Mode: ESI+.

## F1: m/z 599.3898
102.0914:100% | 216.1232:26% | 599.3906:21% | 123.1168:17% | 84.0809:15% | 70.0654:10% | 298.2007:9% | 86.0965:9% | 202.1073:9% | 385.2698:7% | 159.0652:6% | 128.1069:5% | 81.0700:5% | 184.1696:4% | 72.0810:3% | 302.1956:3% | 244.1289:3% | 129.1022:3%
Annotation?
Fragments with one fitting formula: 123.1168 C9H15+, 102.0914 C5H12NO+, 86.0965 C5H12N+, 84.0809 C5H10N+, 81.0700 C6H9+, 70.0654 C4H8N+. Ranked ion formulas (unconfirmed): C31H55N2O9+ 0.41. Eluted at 113 s.

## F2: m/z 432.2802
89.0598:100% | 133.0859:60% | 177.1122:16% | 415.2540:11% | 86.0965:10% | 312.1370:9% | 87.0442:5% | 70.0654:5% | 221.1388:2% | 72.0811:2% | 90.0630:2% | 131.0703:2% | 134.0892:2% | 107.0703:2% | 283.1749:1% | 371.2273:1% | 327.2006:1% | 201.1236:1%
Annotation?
[M+NH4]+ of C18H38O10, probably Nonaethylene glycol, OCCOCCOCCOCCOCCOCCOCCOCCOCCO. Likely class: Organooxygen compounds. Confidence 0.87. Eluted at 113 s.
Peak assignments: 415.2540: C18H39O10+ loss of NH3 | 177.1122: C8H17O4+ from *CCOCCOCCOCCO | 133.0859: C6H13O3+ from *CCOCCOCCO | 89.0598: C4H9O2+ from *CCOCCO | 87.0442: C4H7O2+
Chance of each structure for C18H38O10 [M+NH4]+: Nonaethylene glycol, OCCOCCOCCOCCOCCOCCOCCOCCOCCO 0.87 | not listed 0.13

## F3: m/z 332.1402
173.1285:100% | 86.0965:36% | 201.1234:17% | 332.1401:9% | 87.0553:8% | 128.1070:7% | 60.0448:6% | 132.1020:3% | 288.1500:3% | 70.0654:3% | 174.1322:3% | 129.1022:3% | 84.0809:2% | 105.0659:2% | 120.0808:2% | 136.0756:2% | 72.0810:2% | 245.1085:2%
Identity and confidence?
Ion C17H19FN3O3+, likely [M+H]+ of C17H18FN3O3; structure open. Eluted at 115 s.

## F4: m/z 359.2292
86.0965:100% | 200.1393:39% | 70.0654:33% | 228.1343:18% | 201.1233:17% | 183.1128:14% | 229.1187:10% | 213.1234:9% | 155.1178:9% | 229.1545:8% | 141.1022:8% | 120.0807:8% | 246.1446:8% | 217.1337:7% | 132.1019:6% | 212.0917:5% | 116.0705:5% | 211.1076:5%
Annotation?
[M+H]+ of C16H30N4O5; a weak lead is Asn-Leu-Ile, CCC(C)C(NC(=O)C(CC(C)C)NC(=O)C(N)CC(N)=O)C(=O)O or something close to it. Likely class: Polypeptides. Confidence 0.52. Eluted at 115 s.
Peak assignments: 246.1446: C10H20N3O4+ loss of C6H11NO | 229.1545: C11H21N2O3+ loss of C5H10N2O2 | 229.1187: C10H17N2O4+ loss of C6H14N2O | 228.1343: C10H18N3O3+ loss of C6H13NO2 | 217.1337: C13H17N2O+ loss of C3H14N2O4 | 213.1234: C10H17N2O3+ loss of C6H14N2O2 | 212.0917: C10H14NO4+ loss of C6H17N3O | 211.1076: C10H15N2O3+ loss of C6H16N2O2 | 201.1233: C9H17N2O3+ loss of C7H14N2O2 | 200.1393: C9H18N3O2+ loss of C7H13NO3 | 183.1128: C9H15N2O2+ loss of C7H16N2O3 | 155.1178: C8H15N2O+ | 141.1022: C7H13N2O+ | 132.1019: C6H14NO2+ | 120.0807: C8H10N+ | 116.0705: C5H10NO2+ | 86.0965: C5H12N+ | 70.0654: C4H8N+

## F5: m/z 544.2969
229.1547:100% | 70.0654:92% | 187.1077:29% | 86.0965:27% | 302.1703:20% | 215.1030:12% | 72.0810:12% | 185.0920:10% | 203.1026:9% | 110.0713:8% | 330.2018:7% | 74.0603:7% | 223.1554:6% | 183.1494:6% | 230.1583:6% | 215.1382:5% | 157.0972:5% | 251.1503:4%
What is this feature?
Best ion formula, uncertain: C24H42N5O9+. Confidence 0.74. Eluted at 115 s.
Peak assignments: 330.2018: C15H28N3O5+ | 302.1703: C13H24N3O5+ | 229.1547: C11H21N2O3+ | 223.1554: C11H19N4O+ | 215.1382: C10H19N2O3+ | 215.1030: C9H15N2O4+ | 203.1026: C8H15N2O4+ | 187.1077: C8H15N2O3+ | 185.0920: C8H13N2O3+ | 183.1494: C10H19N2O+ | 157.0972: C7H13N2O2+ | 110.0713: C5H8N3+ | 86.0965: C5H12N+ | 74.0603: C3H8NO+ | 72.0810: C4H10N+ | 70.0654: C4H8N+

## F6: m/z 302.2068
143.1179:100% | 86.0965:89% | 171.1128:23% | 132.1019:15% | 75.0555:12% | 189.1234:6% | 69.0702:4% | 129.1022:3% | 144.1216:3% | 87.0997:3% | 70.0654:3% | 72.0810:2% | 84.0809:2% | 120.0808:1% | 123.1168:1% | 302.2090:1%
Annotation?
[M+H]+ of C14H27N3O4; a weak lead is Gly-Leu-Ile, CCC(C)C(NC(=O)C(CC(C)C)NC(=O)CN)C(=O)O or something close to it. Confidence 0.50. Eluted at 117 s.
Peak assignments: 302.2090: C14H28N3O4+ (precursor) | 189.1234: C8H17N2O3+ loss of C6H11NO | 171.1128: C8H15N2O2+ loss of C6H13NO2 | 143.1179: C7H15N2O+ loss of C7H13NO3 | 132.1019: C6H14NO2+ loss of C8H14N2O2 | 86.0965: C5H12N+ | 75.0555: C2H7N2O+
Chance of each structure for C14H27N3O4 [M+H]+: Gly-Ile-Ile, CCC(C)C(NC(=O)C(NC(=O)CN)C(C)CC)C(=O)O 0.17 | Gly-Leu-Ile, CCC(C)C(NC(=O)C(CC(C)C)NC(=O)CN)C(=O)O 0.05 | Gly-Ile-Leu, CCC(C)C(NC(=O)CN)C(=O)NC(CC(C)C)C(=O)O 0.04 | not listed 0.74

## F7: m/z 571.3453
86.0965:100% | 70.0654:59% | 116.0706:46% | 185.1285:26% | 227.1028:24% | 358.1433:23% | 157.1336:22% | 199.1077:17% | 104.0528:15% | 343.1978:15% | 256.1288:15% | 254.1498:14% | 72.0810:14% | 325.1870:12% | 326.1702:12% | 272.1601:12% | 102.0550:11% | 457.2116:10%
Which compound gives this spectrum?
Best ion formula, uncertain: C26H47N6O8+. Confidence 0.55. Eluted at 117 s.
Peak assignments: 343.1978: C15H27N4O5+ | 326.1702: C15H24N3O5+ | 272.1601: C12H22N3O4+ | 256.1288: C11H18N3O4+ | 254.1498: C12H20N3O3+ | 227.1028: C10H15N2O4+ | 199.1077: C9H15N2O3+ | 185.1285: C9H17N2O2+ | 157.1336: C8H17N2O+ | 116.0706: C5H10NO2+ | 102.0550: C4H8NO2+ | 86.0965: C5H12N+ | 72.0810: C4H10N+ | 70.0654: C4H8N+

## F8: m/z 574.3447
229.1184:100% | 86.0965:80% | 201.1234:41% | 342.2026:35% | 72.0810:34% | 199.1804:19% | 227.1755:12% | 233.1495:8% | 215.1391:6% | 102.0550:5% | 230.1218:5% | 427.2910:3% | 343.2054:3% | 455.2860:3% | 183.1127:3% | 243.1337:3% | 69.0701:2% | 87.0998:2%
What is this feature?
Best ion formula, uncertain: C26H48N5O9+. This ion alone may not settle the call. Confidence 0.89. Eluted at 119 s.
Peak assignments: 342.2026: C16H28N3O5+ | 233.1495: C10H21N2O4+ | 229.1184: C10H17N2O4+ | 227.1755: C12H23N2O2+ | 215.1391: C10H19N2O3+ | 201.1234: C9H17N2O3+ | 199.1804: C11H23N2O+ | 102.0550: C4H8NO2+ | 86.0965: C5H12N+ | 72.0810: C4H10N+

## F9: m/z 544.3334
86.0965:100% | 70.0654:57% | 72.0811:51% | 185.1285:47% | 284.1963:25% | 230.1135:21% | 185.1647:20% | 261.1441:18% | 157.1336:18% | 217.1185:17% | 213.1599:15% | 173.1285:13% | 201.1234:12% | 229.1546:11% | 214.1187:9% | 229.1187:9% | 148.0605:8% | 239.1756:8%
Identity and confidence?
Best ion formula, uncertain: C25H46N5O8+. Confidence 0.69. Eluted at 121 s.
Peak assignments: 284.1963: C14H26N3O3+ | 261.1441: C11H21N2O5+ | 239.1756: C13H23N2O2+ | 230.1135: C9H16N3O4+ | 229.1546: C11H21N2O3+ | 229.1187: C10H17N2O4+ | 217.1185: C9H17N2O4+ | 214.1187: C9H16N3O3+ | 213.1599: C11H21N2O2+ | 201.1234: C9H17N2O3+ | 185.1647: C10H21N2O+ | 185.1285: C9H17N2O2+ | 173.1285: C8H17N2O2+ | 157.1336: C8H17N2O+ | 148.0605: C5H10NO4+ | 86.0965: C5H12N+ | 72.0811: C4H10N+ | 70.0654: C4H8N+

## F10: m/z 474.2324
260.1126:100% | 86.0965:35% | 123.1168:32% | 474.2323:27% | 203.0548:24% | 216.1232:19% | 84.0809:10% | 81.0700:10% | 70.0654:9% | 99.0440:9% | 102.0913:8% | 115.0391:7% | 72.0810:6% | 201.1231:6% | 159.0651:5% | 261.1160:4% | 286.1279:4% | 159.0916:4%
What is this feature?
Fragments with one fitting formula: 123.1168 C9H15+, 115.0391 C5H7O3+, 86.0965 C5H12N+, 84.0809 C5H10N+, 81.0700 C6H9+, 72.0810 C4H10N+, 70.0654 C4H8N+. Eluted at 122 s.

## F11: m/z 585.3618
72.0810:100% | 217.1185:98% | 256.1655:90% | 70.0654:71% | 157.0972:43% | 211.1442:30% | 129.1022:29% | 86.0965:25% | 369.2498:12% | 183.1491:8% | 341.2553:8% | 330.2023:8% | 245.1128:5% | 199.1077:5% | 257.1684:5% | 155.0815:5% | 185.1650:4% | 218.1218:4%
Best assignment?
Best ion formula, uncertain: C27H49N6O8+. Confidence 0.55. Eluted at 122 s.
Peak assignments: 341.2553: C17H33N4O3+ | 330.2023: C15H28N3O5+ | 256.1655: C12H22N3O3+ | 245.1128: C10H17N2O5+ | 217.1185: C9H17N2O4+ | 211.1442: C11H19N2O2+ | 199.1077: C9H15N2O3+ | 185.1650: C10H21N2O+ | 183.1491: C10H19N2O+ | 157.0972: C7H13N2O2+ | 155.0815: C7H11N2O2+ | 129.1022: C6H13N2O+ | 86.0965: C5H12N+ | 72.0810: C4H10N+ | 70.0654: C4H8N+

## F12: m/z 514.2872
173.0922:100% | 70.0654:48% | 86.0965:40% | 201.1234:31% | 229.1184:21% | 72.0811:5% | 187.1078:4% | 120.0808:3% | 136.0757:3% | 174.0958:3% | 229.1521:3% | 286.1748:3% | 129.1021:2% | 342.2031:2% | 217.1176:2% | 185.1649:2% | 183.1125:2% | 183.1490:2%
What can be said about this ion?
Fragments with one fitting formula: 173.0922 C7H13N2O3+, 86.0965 C5H12N+, 72.0811 C4H10N+, 70.0654 C4H8N+. Ranked ion formulas (unconfirmed): C23H40N5O8+ 0.12. Eluted at 124 s.

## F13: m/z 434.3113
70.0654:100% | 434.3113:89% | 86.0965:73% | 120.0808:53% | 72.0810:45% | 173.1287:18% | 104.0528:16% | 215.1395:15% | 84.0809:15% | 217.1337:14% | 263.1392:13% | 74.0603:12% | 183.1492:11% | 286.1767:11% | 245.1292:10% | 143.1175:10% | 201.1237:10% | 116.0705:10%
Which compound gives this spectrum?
Ranked ion formulas (unconfirmed): C23H40N5O3+ 0.53. The first would be C23H39N5O3 as [M+H]+. Assuming C23H40N5O3+: assigned ions: 263.1392 C14H19N2O3+, 245.1292 C14H17N2O2+, 217.1337 C13H17N2O+, 215.1395 C10H19N2O3+, 201.1237 C9H17N2O3+, 183.1492 C10H19N2O+, 173.1287 C8H17N2O2+, 143.1175 C7H15N2O+, 120.0808 C8H10N+, 116.0705 C5H10NO2+, 86.0965 C5H12N+, 84.0809 C5H10N+, 74.0603 C3H8NO+, 72.0810 C4H10N+, 70.0654 C4H8N+. Eluted at 124 s.

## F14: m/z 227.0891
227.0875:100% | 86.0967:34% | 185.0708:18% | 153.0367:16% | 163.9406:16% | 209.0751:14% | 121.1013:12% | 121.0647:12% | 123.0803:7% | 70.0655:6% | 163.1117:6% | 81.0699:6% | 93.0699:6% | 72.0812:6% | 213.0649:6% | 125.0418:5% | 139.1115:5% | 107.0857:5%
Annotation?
Fragments with one fitting formula: 81.0699 C6H9+, 72.0812 C4H10N+, 70.0655 C4H8N+. Eluted at 126 s.

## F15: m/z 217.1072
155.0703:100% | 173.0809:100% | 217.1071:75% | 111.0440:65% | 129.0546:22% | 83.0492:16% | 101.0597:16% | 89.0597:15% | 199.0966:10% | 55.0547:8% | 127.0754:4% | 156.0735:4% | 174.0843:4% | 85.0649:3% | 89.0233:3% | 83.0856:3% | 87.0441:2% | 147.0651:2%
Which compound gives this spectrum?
Tentatively Lactone G (AA-DEG), O=C1CCCCC(=O)OCCOCCO1 (C10H16O5, [M+H]+). Confidence 0.63. Eluted at 126 s.
Peak assignments: 217.1071: C10H17O5+ (precursor) | 199.0966: C10H15O4+ loss of H2O | 173.0809: C8H13O4+ loss of C2H4O | 155.0703: C8H11O3+ loss of C2H6O2 | 129.0546: C6H9O3+ loss of C4H8O2 | 127.0754: C7H11O2+ loss of C3H6O3 | 111.0440: C6H7O2+ loss of C4H10O3 | 101.0597: C5H9O2+ loss of C5H8O3 | 89.0597: C4H9O2+ loss of C6H8O3 | 83.0492: C5H7O+ loss of C5H10O4 | 55.0547: C4H7+ loss of C6H10O5
Chance of each structure for C10H16O5 [M+H]+: Lactone G (AA-DEG), O=C1CCCCC(=O)OCCOCCO1 0.63 | not listed 0.37

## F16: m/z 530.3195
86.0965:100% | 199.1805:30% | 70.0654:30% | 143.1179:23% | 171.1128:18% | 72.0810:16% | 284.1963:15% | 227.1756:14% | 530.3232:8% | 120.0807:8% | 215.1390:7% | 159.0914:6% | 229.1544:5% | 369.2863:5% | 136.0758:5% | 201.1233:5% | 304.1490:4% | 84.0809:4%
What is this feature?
Fragments with one fitting formula: 159.0914 C10H11N2+, 143.1179 C7H15N2O+, 120.0807 C8H10N+, 86.0965 C5H12N+, 72.0810 C4H10N+, 70.0654 C4H8N+. Eluted at 127 s.

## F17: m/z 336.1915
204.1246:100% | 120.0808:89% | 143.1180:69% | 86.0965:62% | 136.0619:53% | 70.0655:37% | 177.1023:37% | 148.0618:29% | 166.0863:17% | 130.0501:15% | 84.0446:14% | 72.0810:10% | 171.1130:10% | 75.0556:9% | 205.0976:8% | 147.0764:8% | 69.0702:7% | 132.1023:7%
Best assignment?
Ion C17H26N3O4+, likely [M+H]+ of C17H25N3O4; structure open. Confidence 0.94. Eluted at 127 s.
Peak assignments: 205.0976: C11H13N2O2+ loss of C6H13NO2 | 177.1023: C10H13N2O+ loss of C7H13NO3 | 171.1130: C8H15N2O2+ loss of C9H11NO2 | 166.0863: C9H12NO2+ loss of C8H14N2O2 | 147.0764: C5H11N2O3+ loss of C12H15NO | 143.1180: C7H15N2O+ loss of C10H11NO3 | 132.1023: C6H14NO2+ | 130.0501: C5H8NO3+ | 120.0808: C8H10N+ | 86.0965: C5H12N+ | 84.0446: C4H6NO+ | 75.0556: C2H7N2O+ | 72.0810: C4H10N+ | 70.0655: C4H8N+ | 69.0702: C5H9+
Chance of each structure for C17H25N3O4 [M+H]+: Gly-Leu-Phe, CC(C)CC(NC(=O)CN)C(=O)NC(Cc1ccccc1)C(=O)O 0.08 | Gly-Phe-Leu, CC(C)CC(NC(=O)C(Cc1ccccc1)NC(=O)CN)C(=O)O 0.04 | not listed 0.88

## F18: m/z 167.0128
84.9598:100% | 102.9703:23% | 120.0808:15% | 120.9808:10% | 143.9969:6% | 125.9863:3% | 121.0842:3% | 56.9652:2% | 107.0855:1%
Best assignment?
Probably not a sample metabolite as such: calcium adduct ion, CaC5H7N2O2+. Confidence 0.86. Eluted at 128 s.

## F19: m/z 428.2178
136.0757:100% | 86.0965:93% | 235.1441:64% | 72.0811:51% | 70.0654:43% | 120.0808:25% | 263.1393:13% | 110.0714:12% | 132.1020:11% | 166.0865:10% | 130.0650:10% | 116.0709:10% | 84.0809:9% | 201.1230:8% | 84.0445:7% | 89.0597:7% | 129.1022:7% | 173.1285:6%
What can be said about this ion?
[M+H]+ of C23H29N3O5; a weak lead is Tyr-Val-Phe, CC(C)C(NC(=O)C(N)Cc1ccc(O)cc1)C(=O)NC(Cc1ccccc1)C(=O)O or something close to it. Confidence 0.67. Eluted at 129 s.
Peak assignments: 263.1393: C14H19N2O3+ loss of C9H11NO2 | 235.1441: C13H19N2O2+ loss of C10H11NO3 | 201.1230: C9H17N2O3+ | 173.1285: C8H17N2O2+ | 166.0865: C9H12NO2+ | 136.0757: C8H10NO+ | 132.1020: C6H14NO2+ | 130.0650: C9H8N+ | 129.1022: C6H13N2O+ | 120.0808: C8H10N+ | 116.0709: C5H10NO2+ | 110.0714: C5H8N3+ | 86.0965: C5H12N+ | 84.0809: C5H10N+ | 84.0445: C4H6NO+ | 72.0811: C4H10N+ | 70.0654: C4H8N+
Chance of each structure for C23H29N3O5 [M+H]+: Tyr-Val-Phe, CC(C)C(NC(=O)C(N)Cc1ccc(O)cc1)C(=O)NC(Cc1ccccc1)C(=O)O 0.67 | not listed 0.33

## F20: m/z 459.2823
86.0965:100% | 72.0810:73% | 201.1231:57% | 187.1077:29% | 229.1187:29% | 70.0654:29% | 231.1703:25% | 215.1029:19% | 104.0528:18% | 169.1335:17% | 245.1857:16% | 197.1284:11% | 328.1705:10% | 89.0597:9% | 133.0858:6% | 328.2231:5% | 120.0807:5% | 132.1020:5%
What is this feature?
Best ion formula, uncertain: C21H39N4O7+. Confidence 0.70. Eluted at 132 s.
Peak assignments: 328.2231: C16H30N3O4+ loss of C5H9NO3 | 245.1857: C12H25N2O3+ | 231.1703: C11H23N2O3+ | 229.1187: C10H17N2O4+ | 215.1029: C9H15N2O4+ | 201.1231: C9H17N2O3+ | 197.1284: C10H17N2O2+ | 187.1077: C8H15N2O3+ | 169.1335: C9H17N2O+ | 133.0858: C6H13O3+ | 132.1020: C6H14NO2+ | 120.0807: C8H10N+ | 89.0597: C4H9O2+ | 86.0965: C5H12N+ | 72.0810: C4H10N+ | 70.0654: C4H8N+

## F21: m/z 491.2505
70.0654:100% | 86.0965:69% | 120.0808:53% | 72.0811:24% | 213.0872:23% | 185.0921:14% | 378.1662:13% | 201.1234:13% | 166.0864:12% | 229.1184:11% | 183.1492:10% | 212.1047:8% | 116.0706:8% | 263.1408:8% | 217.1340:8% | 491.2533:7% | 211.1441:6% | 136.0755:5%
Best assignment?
Ion C24H35N4O7+, likely [M+H]+ of C24H34N4O7; structure open. Confidence 0.83. Eluted at 132 s.
Peak assignments: 491.2533: C24H35N4O7+ (precursor) | 378.1662: C18H24N3O6+ loss of C6H11NO | 229.1184: C10H17N2O4+ | 217.1340: C13H17N2O+ | 213.0872: C9H13N2O4+ | 211.1441: C11H19N2O2+ | 201.1234: C9H17N2O3+ | 185.0921: C8H13N2O3+ | 183.1492: C10H19N2O+ | 166.0864: C9H12NO2+ | 136.0755: C8H10NO+ | 120.0808: C8H10N+ | 116.0706: C5H10NO2+ | 86.0965: C5H12N+ | 72.0811: C4H10N+ | 70.0654: C4H8N+
Chance of each structure for C24H34N4O7 [M+H]+: CCC(C)C(NC(=O)C(N)CC(=O)O)C(=O)N1CCCC1C(=O)NC(Cc1ccccc1)C(=O)O 0.07 | CC(C)CC(N)C(=O)NC(CC(=O)O)C(=O)N1CCCC1C(=O)NC(Cc1ccccc1)C(=O)O (in silico) 0.03 | not listed 0.90

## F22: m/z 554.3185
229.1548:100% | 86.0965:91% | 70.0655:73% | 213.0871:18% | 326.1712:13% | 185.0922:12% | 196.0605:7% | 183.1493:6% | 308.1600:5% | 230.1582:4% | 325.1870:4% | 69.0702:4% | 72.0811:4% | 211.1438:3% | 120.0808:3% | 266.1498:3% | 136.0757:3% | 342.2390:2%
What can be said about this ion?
Fragments with one fitting formula: 86.0965 C5H12N+, 70.0655 C4H8N+. Eluted at 132 s.

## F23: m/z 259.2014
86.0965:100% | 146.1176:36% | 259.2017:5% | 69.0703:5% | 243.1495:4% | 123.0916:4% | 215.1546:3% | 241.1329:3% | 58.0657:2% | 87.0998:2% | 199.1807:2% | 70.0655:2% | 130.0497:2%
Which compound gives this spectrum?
[M+H]+ of C13H26N2O3; a weak lead is Leu-leu-ome, COC(=O)C(CC(C)C)NC(=O)C(N)CC(C)C or something close to it. Likely class: Carboxylic acids and derivatives. Confidence 0.52. Eluted at 133 s.
Peak assignments: 259.2017: C13H27N2O3+ (precursor) | 146.1176: C7H16NO2+ loss of C6H11NO | 86.0965: C5H12N+ loss of C8H15NO3 | 69.0703: C5H9+ loss of C8H18N2O3
Chance of each structure for C13H26N2O3 [M+H]+: Leu-leu-ome, COC(=O)C(CC(C)C)NC(=O)C(N)CC(C)C 0.52 | not listed 0.48

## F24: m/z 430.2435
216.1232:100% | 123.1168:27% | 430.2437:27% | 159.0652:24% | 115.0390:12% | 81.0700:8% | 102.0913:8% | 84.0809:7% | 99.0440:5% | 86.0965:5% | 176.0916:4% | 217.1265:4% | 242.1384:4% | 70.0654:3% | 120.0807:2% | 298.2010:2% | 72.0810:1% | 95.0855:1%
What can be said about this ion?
[M+H]+ of C21H35NO8, probably COC(=O)CCC(=O)OCCN1C(C)(C)CC(OC(=O)CCC(=O)OC)CC1(C)C. Confidence 0.78. Eluted at 134 s.
Peak assignments: 430.2437: C21H36NO8+ (precursor) | 216.1232: C10H18NO4+ | 176.0916: C7H14NO4+ | 159.0652: C7H11O4+ from *CCOC(=O)CCC(=O)OC | 123.1168: C9H15+ | 115.0390: C5H7O3+ from *C(=O)CCC(=O)OC | 102.0913: C5H12NO+ | 99.0440: C5H7O2+ | 86.0965: C5H12N+ | 84.0809: C5H10N+ tetrahydropyridinium (piperidine type) | 81.0700: C6H9+
Chance of each structure for C21H35NO8 [M+H]+: COC(=O)CCC(=O)OCCN1C(C)(C)CC(OC(=O)CCC(=O)OC)CC1(C)C 0.78 | not listed 0.22

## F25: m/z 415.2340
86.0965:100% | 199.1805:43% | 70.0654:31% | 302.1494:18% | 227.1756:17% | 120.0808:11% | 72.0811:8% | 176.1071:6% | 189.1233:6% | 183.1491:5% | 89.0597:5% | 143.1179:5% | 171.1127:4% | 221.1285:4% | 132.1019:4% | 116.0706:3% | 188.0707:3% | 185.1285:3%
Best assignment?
Ion C22H31N4O4+, likely [M+H]+ of C22H30N4O4; structure open. Confidence 0.74. Eluted at 135 s.
Peak assignments: 302.1494: C16H20N3O3+ loss of C6H11NO | 227.1756: C12H23N2O2+ loss of C10H8N2O2 | 199.1805: C11H23N2O+ | 189.1233: C8H17N2O3+ | 183.1491: C10H19N2O+ | 176.1071: C11H14NO+ | 171.1127: C8H15N2O2+ | 143.1179: C7H15N2O+ | 120.0808: C8H10N+ | 86.0965: C5H12N+ | 72.0811: C4H10N+ | 70.0654: C4H8N+

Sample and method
Source given for the study: environmental samples
Instrument: Q Exactive
Preparation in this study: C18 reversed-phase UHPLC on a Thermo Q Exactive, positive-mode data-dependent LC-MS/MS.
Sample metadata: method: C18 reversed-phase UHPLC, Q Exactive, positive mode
Title: EMP 500 Metabolomics
MassIVE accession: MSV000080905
